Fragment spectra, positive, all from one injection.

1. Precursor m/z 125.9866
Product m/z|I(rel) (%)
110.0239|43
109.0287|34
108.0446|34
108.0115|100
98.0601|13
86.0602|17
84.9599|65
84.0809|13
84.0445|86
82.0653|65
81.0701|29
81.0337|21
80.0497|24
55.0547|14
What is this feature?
Not annotated. RT 126 s.

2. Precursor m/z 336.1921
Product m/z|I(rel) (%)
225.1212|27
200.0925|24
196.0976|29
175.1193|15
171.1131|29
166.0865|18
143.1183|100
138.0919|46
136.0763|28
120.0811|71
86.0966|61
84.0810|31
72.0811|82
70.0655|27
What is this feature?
[M+H]+ of C17H25N3O4; a weak lead is Ala-Val-Phe, CC(N)C(=O)NC(C(=O)NC(Cc1ccccc1)C(=O)O)C(C)C or something close to it. RT 127 s.
Fragment ions: 70.0655 C4H8N+; 72.0811 C4H10N+; 84.0810 C5H10N+; 86.0966 C5H12N+; 120.0811 C8H10N+; 136.0763 C8H10NO+; 138.0919 C8H12NO+; 143.1183 C7H15N2O+; 166.0865 C9H12NO2+; 171.1131 C8H15N2O2+; 196.0976 C10H14NO3+; 200.0925 C9H14NO4+
Chance of each structure for C17H25N3O4 [M+H]+: Ala-Val-Phe, CC(N)C(=O)NC(C(=O)NC(Cc1ccccc1)C(=O)O)C(C)C: 0.24; Val-Ala-Phe, CC(NC(=O)C(N)C(C)C)C(=O)NC(Cc1ccccc1)C(=O)O: 0.07; none of these: 0.69

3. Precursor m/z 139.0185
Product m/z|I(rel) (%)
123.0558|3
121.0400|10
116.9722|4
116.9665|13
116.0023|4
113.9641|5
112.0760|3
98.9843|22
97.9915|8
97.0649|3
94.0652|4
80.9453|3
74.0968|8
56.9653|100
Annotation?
Reads as inorganic or metal-containing ion. This scan alone may not settle the call. RT 127 s.

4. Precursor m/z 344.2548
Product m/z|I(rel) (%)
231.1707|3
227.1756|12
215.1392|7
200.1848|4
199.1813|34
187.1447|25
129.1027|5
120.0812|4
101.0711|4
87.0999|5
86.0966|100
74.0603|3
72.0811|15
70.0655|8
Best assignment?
[M+H]+ of C17H33N3O4; a weak lead is Leu-Ile-Val, CCC(C)C(NC(=O)C(N)CC(C)C)C(=O)NC(C(=O)O)C(C)C or something close to it. RT 130 s.
Fragment ions: 70.0655 C4H8N+; 72.0811 C4H10N+; 86.0966 C5H12N+; 129.1027 C6H13N2O+; 187.1447 C9H19N2O2+; 199.1813 C11H23N2O+; 215.1392 C10H19N2O3+; 227.1756 C12H23N2O2+
Chance of each structure for C17H33N3O4 [M+H]+: Leu-Leu-Val, CC(C)CC(N)C(=O)NC(CC(C)C)C(=O)NC(C(=O)O)C(C)C: 0.05; Ile-Leu-Val, CCC(C)C(N)C(=O)NC(CC(C)C)C(=O)NC(C(=O)O)C(C)C: 0.03; Leu-Ile-Val, CCC(C)C(NC(=O)C(N)CC(C)C)C(=O)NC(C(=O)O)C(C)C: 0.03; none of these: 0.89

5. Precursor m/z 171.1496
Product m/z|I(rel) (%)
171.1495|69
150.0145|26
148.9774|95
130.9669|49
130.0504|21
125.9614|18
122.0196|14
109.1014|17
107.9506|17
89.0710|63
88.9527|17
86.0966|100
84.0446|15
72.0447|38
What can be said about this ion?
Ion formula probably C9H19N2O+. This scan alone may not settle the call. RT 131 s.

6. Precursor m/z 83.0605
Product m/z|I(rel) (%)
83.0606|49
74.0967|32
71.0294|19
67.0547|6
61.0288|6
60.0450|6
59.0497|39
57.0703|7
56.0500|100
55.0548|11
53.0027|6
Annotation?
[M+H]+ of C4H6N2; best candidate, uncertain: Fomepizole, Cc1cn[nH]c1. RT 135 s.

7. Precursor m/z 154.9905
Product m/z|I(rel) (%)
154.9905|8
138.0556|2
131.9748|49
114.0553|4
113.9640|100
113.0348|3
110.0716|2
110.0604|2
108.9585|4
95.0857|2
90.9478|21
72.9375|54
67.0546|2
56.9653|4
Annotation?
Reads as inorganic or metal-containing ion. RT 136 s.

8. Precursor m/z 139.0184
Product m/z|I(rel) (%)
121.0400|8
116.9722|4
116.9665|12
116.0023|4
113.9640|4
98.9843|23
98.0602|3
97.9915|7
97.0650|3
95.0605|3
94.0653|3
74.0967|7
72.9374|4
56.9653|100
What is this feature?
Reads as inorganic or metal-containing ion. This scan alone may not settle the call. RT 139 s.

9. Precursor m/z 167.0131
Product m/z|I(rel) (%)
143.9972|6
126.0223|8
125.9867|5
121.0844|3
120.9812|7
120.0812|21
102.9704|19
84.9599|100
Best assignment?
Reads as calcium adduct ion (CaC5H7N2O2+). RT 140 s.

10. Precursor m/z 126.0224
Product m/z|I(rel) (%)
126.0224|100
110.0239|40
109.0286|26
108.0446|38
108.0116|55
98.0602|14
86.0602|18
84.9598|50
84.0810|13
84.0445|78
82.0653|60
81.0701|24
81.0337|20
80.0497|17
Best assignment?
Ion formula C2H8NO3S+; adduct and structure open. Much of the strong signal is not assigned to this ion. RT 141 s.

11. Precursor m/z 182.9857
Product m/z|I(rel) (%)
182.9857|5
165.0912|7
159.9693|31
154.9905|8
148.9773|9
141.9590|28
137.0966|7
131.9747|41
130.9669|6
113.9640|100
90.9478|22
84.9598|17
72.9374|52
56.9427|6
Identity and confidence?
Reads as inorganic or metal-containing ion. RT 147 s.

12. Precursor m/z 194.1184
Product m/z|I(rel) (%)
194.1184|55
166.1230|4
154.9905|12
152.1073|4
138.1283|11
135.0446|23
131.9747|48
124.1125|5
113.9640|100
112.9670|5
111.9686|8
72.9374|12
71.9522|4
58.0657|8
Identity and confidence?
Ion formula probably C11H16NO2+. Much of the strong signal is not assigned to this ion. RT 150 s.

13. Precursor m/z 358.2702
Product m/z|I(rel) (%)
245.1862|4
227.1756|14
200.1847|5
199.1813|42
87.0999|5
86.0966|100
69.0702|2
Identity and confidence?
Likely formula C18H35N3O4 ([M+H]+, ion C18H36N3O4+). RT 150 s.
Fragment ions: 86.0966 C5H12N+; 199.1813 C11H23N2O+; 227.1756 C12H23N2O2+; 245.1862 C12H25N2O3+
Chance of each structure for C18H35N3O4 [M+H]+: Leu-leu-leu, CC(C)CC(N)C(=O)NC(CC(C)C)C(=O)NC(CC(C)C)C(=O)O: 0.15; Ile-Ile-Ile, CCC(C)C(N)C(=O)NC(C(=O)NC(C(=O)O)C(C)CC)C(C)CC: 0.04; none of these: 0.81

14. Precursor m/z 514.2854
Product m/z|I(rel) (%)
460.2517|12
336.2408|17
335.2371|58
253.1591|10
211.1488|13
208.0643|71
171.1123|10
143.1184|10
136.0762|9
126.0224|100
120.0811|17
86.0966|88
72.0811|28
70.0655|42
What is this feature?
Ion formula probably C26H44NO7S+. This ion alone may not settle the call. RT 154 s.
Fragment ions: 70.0655 C4H8N+; 72.0811 C4H10N+; 86.0966 C5H12N+; 120.0811 C8H10N+; 126.0224 C2H8NO3S+; 136.0762 C8H10NO+; 208.0643 C7H14NO4S+; 211.1488 C16H19+; 253.1591 C18H21O+; 335.2371 C24H31O+; 460.2517 C26H38NO4S+

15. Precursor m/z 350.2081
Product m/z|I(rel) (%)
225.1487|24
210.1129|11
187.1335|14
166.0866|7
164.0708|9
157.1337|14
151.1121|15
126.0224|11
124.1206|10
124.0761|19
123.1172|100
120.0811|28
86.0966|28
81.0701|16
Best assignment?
[M+H]+ of C18H27N3O4; a weak lead is Ala-Leu-Phe, CC(C)CC(NC(=O)C(C)N)C(=O)NC(Cc1ccccc1)C(=O)O or something close to it. Likely class: Polypeptides. RT 155 s.
Fragment ions: 81.0701 C6H9+; 86.0966 C5H12N+; 120.0811 C8H10N+; 123.1172 C9H15+; 124.0761 C7H10NO+; 151.1121 C10H15O+; 157.1337 C8H17N2O+; 164.0708 C9H10NO2+; 166.0866 C9H12NO2+; 187.1335 C10H19O3+; 210.1129 C11H16NO3+; 225.1487 C13H21O3+
Chance of each structure for C18H27N3O4 [M+H]+: Ala-Leu-Phe, CC(C)CC(NC(=O)C(C)N)C(=O)NC(Cc1ccccc1)C(=O)O: 0.05; Ala-Phe-Leu, CC(C)CC(NC(=O)C(Cc1ccccc1)NC(=O)C(C)N)C(=O)O: 0.04; Leu-Ala-Phe, CC(C)CC(N)C(=O)NC(C)C(=O)NC(Cc1ccccc1)C(=O)O: 0.03; none of these: 0.88

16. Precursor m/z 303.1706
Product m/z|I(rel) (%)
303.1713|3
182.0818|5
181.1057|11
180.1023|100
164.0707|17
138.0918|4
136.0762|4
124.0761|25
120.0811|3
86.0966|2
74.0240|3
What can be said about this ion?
Ion formula probably C17H23N2O3+. RT 155 s.
Fragment ions: 124.0761 C7H10NO+; 164.0707 C9H10NO2+; 180.1023 C10H14NO2+; 182.0818 C9H12NO3+; 303.1713 C17H23N2O3+ precursor

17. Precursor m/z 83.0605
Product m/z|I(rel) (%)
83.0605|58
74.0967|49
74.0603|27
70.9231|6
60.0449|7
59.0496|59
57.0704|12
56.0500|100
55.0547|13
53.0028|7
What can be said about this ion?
[M+H]+ of C4H6N2; best candidate, uncertain: Fomepizole, Cc1cn[nH]c1. RT 157 s.

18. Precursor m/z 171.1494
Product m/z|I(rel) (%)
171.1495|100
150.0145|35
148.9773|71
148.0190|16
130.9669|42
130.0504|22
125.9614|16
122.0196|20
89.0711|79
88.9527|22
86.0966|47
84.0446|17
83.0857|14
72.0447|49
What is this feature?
Ion formula probably C9H19N2O+. This scan alone may not settle the call. RT 159 s.

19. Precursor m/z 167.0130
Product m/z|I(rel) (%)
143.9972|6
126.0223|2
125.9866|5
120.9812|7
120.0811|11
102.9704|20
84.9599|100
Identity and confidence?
Reads as calcium adduct ion (CaC5H7N2O2+). RT 162 s.

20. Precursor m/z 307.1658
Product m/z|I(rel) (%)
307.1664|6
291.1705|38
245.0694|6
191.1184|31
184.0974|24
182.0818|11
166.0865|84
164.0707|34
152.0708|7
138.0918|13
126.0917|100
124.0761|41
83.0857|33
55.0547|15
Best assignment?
Candidate ion formulas, none certain: C16H23N2O4+ (score 0.73, explains 94%). Top candidate: [M+H]+ of C16H22N2O4. Assuming C16H23N2O4+: assigned ions: 191.1184 C11H15N2O+, 184.0974 C9H14NO3+, 182.0818 C9H12NO3+, 166.0865 C9H12NO2+, 164.0707 C9H10NO2+, 152.0708 C8H10NO2+, 138.0918 C8H12NO+, 126.0917 C7H12NO+, 124.0761 C7H10NO+, 83.0857 C6H11+, 55.0547 C4H7+. RT 162 s.

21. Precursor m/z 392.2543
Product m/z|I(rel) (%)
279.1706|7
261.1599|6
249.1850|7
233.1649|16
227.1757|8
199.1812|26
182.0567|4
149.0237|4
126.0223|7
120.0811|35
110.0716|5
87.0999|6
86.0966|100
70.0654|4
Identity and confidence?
[M+H]+ of C21H33N3O4; a weak lead is Leu-Ile-Phe, CCC(C)C(NC(=O)C(N)CC(C)C)C(=O)NC(Cc1ccccc1)C(=O)O or something close to it. Likely class: Polypeptides. RT 163 s.
Fragment ions: 70.0654 C4H8N+; 86.0966 C5H12N+; 110.0716 C5H8N3+; 120.0811 C8H10N+; 149.0237 C8H5O3+; 199.1812 C11H23N2O+; 227.1757 C12H23N2O2+; 233.1649 C14H21N2O+; 249.1850 C16H25O2+; 261.1599 C15H21N2O2+; 279.1706 C15H23N2O3+
Chance of each structure for C21H33N3O4 [M+H]+: Leu-Leu-Phe, CC(C)CC(N)C(=O)NC(CC(C)C)C(=O)NC(Cc1ccccc1)C(=O)O: 0.14; Ile-Leu-Phe, CCC(C)C(N)C(=O)NC(CC(C)C)C(=O)NC(Cc1ccccc1)C(=O)O: 0.05; Ile-Ile-Phe, CCC(C)C(N)C(=O)NC(C(=O)NC(Cc1ccccc1)C(=O)O)C(C)CC: 0.04; Leu-Ile-Phe, CCC(C)C(NC(=O)C(N)CC(C)C)C(=O)NC(Cc1ccccc1)C(=O)O: 0.03; none of these: 0.74

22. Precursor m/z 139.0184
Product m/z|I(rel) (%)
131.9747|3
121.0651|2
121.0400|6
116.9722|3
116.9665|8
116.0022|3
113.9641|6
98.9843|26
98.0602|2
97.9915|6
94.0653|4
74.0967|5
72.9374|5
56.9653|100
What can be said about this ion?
Reads as inorganic or metal-containing ion. This scan alone may not settle the call. RT 164 s.

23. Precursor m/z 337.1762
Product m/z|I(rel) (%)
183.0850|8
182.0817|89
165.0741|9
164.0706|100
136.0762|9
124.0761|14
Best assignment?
Ion formula probably C17H25N2O5+. This ion alone may not settle the call. RT 165 s.
Fragment ions: 124.0761 C7H10NO+; 136.0762 C8H10NO+; 164.0706 C9H10NO2+; 182.0817 C9H12NO3+

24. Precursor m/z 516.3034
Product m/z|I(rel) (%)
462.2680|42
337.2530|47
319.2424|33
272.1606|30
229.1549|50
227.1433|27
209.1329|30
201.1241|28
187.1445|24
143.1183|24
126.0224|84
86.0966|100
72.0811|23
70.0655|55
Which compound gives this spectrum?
Small ions: 143.1183 C7H15N2O+, 86.0966 C5H12N+, 72.0811 C4H10N+, 70.0655 C4H8N+. RT 168 s.

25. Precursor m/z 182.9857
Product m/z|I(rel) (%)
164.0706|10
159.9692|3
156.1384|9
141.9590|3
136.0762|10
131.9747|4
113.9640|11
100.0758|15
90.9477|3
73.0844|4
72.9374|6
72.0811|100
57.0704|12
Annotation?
Reads as iron adduct ion (FeC5H7N2O2+). This scan alone may not settle the call. RT 169 s.

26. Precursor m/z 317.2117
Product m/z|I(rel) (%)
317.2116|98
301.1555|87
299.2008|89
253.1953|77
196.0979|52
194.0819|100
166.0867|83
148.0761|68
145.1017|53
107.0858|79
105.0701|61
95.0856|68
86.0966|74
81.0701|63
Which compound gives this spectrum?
Losses from the precursor: H2O to 299.2008, CH2O2 + H2O to 253.1953. Small ions: 145.1017 C11H13+, 107.0858 C8H11+, 105.0701 C8H9+, 95.0856 C7H11+, 86.0966 C5H12N+, 81.0701 C6H9+. RT 172 s.

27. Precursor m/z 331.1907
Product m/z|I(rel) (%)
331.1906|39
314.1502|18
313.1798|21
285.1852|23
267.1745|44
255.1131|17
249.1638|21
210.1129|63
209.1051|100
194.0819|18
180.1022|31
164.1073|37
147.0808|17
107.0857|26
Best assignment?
Ion formula C20H27O4+; adduct and structure open. RT 173 s.

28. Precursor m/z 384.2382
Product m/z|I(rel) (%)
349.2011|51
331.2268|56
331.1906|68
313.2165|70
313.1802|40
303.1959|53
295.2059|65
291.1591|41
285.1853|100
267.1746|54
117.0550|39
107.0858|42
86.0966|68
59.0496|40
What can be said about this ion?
Ion formula probably C20H34NO6+. RT 177 s.
Fragment ions: 59.0496 C3H7O+; 107.0858 C8H11+; 117.0550 C5H9O3+; 267.1746 C19H23O+; 285.1853 C19H25O2+; 291.1591 C17H23O4+; 303.1959 C19H27O3+; 313.1802 C20H25O3+; 331.1906 C20H27O4+; 349.2011 C20H29O5+

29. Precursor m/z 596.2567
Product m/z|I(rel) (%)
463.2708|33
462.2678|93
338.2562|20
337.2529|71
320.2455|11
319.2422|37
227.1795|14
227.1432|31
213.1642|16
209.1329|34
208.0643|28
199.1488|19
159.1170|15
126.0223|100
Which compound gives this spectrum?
[M+H]+ of C26H45NO10S2; a weak lead is 3-Sulfocholyltaurine, CC(CCC(=O)NCCS(=O)(=O)O)C1CCC2C3C(O)CC4CC(OS(=O)(=O)O)CCC4(C)C3CC(O)C12C or something close to it. Likely class: Steroids and steroid derivatives. RT 177 s.
Fragment ions: 126.0223 C2H8NO3S+; 159.1170 C12H15+; 199.1488 C15H19+; 208.0643 C7H14NO4S+; 209.1329 C16H17+; 213.1642 C16H21+; 227.1432 C16H19O+; 227.1795 C17H23+; 319.2422 C24H31+; 337.2529 C24H33O+
Chance of each structure for C26H45NO10S2 [M+H]+: 3-Sulfocholyltaurine, CC(CCC(=O)NCCS(=O)(=O)O)C1CCC2C3C(O)CC4CC(OS(=O)(=O)O)CCC4(C)C3CC(O)C12C: 0.40; CC(CCC(=O)NCCS(=O)(=O)O)C1CCC2C3C(OS(=O)(=O)O)CC4CC(O)CCC4(C)C3CC(O)C12C: 0.13; CC(CCC(=O)NCCS(=O)(=O)O)C1CCC2C3C(OS(=O)(=O)O)C(O)C4CC(O)CCC4(C)C3CCC12C: 0.06; none of these: 0.41

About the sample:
Source: Mus musculus
Instrument: Q-Exactive
Sample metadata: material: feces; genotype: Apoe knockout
Study: ApoEKO IHC mousegut
